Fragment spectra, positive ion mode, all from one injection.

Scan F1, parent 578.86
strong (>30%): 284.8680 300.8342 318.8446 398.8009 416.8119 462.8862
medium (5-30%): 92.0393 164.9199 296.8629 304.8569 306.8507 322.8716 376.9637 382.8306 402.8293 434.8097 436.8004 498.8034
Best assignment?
Likely inorganic or metal-containing ion. Eluted at 3.3 min.

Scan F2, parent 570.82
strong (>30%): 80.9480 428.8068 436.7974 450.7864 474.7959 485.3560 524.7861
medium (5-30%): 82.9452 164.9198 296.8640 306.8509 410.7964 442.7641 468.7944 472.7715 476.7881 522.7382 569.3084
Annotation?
Likely inorganic or metal-containing ion. Eluted at 3.4 min.

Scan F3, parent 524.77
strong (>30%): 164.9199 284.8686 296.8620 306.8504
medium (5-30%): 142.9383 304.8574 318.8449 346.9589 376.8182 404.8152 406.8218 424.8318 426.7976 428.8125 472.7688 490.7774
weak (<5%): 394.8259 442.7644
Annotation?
Likely inorganic or metal-containing ion. Eluted at 3.2 min.

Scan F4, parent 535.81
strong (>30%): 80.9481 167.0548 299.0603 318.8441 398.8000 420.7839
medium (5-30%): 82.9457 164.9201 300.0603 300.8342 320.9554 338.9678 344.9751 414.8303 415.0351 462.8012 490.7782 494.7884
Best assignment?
Likely inorganic or metal-containing ion. Eluted at 3.4 min.

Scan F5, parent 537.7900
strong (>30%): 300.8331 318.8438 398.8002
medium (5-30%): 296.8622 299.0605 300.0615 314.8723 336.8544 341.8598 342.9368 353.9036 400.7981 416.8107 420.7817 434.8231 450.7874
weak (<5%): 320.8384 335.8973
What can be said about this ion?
Likely inorganic or metal-containing ion. Eluted at 3.5 min.

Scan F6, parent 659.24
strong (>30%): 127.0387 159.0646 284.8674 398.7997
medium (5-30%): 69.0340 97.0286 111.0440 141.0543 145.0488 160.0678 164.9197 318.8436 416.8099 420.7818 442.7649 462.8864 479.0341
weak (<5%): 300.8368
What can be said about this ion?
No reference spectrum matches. No formula scored well. By mass alone: 97.0286 C5H5O2+, 69.0340 C4H5O+. Eluted at 3.1 min.

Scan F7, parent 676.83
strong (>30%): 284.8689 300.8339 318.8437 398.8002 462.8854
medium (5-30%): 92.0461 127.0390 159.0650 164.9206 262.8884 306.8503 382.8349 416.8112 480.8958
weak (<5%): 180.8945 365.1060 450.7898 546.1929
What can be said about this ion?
Likely inorganic or metal-containing ion. Eluted at 3.1 min.

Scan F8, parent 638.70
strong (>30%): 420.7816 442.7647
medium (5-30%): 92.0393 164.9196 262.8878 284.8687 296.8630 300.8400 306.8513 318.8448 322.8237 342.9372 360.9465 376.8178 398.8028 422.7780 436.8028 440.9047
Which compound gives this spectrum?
Likely inorganic or metal-containing ion. Eluted at 3.3 min.

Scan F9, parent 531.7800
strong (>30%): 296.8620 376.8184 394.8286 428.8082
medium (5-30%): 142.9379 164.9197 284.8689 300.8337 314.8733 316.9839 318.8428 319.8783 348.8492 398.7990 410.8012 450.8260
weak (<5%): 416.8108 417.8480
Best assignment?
Likely inorganic or metal-containing ion. Eluted at 3.3 min.

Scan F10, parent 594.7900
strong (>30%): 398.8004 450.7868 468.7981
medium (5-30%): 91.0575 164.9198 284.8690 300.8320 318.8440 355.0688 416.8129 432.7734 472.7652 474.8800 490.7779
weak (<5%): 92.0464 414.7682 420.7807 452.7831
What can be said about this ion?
Likely inorganic or metal-containing ion. Eluted at 3.3 min.

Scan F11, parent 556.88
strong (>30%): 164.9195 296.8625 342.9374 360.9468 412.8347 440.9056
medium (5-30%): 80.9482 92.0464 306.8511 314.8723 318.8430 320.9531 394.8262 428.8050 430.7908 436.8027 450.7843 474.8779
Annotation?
Likely inorganic or metal-containing ion. Eluted at 3.4 min.

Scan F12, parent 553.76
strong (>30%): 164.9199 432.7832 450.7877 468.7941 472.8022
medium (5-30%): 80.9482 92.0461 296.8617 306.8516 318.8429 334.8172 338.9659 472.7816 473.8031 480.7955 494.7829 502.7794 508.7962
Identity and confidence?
Likely inorganic or metal-containing ion. Eluted at 3.5 min.

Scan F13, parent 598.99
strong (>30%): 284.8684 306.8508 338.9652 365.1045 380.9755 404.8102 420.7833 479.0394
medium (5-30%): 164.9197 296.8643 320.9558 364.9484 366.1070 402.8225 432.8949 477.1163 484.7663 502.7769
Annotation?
Likely inorganic or metal-containing ion. Eluted at 3.2 min.

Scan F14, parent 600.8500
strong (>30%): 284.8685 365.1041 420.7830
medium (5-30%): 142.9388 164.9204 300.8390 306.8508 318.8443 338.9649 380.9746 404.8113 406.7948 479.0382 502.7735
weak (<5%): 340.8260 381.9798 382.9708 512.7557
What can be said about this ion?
Likely inorganic or metal-containing ion. Eluted at 3.2 min.

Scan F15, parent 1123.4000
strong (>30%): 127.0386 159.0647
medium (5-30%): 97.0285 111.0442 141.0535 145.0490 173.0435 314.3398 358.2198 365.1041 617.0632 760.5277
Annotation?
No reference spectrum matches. No formula scored well. By mass alone: 111.0442 C6H7O2+, 97.0285 C5H5O2+. Eluted at 3.1 min.

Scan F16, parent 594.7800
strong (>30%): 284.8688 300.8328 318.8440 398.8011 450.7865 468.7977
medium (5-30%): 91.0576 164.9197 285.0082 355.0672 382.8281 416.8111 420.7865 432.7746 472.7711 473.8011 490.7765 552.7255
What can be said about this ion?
Likely inorganic or metal-containing ion. Eluted at 3.5 min.

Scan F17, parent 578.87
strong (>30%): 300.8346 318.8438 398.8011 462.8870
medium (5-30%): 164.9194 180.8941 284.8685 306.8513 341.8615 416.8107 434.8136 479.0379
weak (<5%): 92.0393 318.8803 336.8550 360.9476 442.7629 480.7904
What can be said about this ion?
Likely inorganic or metal-containing ion. Eluted at 3.2 min.

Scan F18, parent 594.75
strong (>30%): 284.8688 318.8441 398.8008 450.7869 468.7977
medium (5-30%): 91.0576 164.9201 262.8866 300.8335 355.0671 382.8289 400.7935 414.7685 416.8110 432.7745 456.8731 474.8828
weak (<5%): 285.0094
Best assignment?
Likely inorganic or metal-containing ion. Eluted at 3.3 min.

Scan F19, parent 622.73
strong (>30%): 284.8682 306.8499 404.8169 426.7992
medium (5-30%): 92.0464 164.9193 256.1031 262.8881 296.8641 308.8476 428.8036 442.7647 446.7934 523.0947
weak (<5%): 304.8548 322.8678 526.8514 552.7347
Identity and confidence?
Likely inorganic or metal-containing ion. Eluted at 3.3 min.

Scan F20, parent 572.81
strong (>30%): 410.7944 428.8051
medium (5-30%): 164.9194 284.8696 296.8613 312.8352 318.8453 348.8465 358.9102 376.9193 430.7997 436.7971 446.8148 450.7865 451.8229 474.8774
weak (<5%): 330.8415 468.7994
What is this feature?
Likely inorganic or metal-containing ion. Eluted at 3.2 min.

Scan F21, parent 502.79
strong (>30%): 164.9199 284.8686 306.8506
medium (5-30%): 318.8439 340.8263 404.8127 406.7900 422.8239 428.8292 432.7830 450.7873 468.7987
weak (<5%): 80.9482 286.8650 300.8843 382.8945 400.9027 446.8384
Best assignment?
Likely inorganic or metal-containing ion. Eluted at 3.3 min.

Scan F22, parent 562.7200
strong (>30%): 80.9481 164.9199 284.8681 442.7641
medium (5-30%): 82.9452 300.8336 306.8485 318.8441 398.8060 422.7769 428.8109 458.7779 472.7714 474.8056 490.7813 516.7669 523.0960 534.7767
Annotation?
Likely inorganic or metal-containing ion. Eluted at 3.4 min.

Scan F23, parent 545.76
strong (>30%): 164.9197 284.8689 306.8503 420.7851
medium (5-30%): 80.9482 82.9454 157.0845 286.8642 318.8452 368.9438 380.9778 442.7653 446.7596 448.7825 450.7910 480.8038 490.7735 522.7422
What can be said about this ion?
Likely inorganic or metal-containing ion. Eluted at 3.5 min.

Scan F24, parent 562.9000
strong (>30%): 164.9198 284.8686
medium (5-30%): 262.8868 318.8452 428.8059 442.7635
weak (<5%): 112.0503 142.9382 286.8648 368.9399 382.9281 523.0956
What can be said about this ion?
Likely inorganic or metal-containing ion. Eluted at 3.1 min.

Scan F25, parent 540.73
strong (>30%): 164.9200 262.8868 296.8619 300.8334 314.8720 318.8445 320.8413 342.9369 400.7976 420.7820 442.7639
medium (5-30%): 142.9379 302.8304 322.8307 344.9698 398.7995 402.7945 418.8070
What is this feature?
Likely inorganic or metal-containing ion. Eluted at 3.3 min.

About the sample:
Species: Nostoc punctiforme
Mass spectrometer: Q Exactive
Preparation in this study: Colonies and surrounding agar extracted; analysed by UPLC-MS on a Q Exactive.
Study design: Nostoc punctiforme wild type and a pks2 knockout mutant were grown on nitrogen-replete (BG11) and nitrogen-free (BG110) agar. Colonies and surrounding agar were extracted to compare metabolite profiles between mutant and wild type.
This injection: genotype: wild type; extract: agar surrounding colonies; strain: ATCC 29133 (PCC 73102)
Study: Nostoc punctiforme ATCC 29133
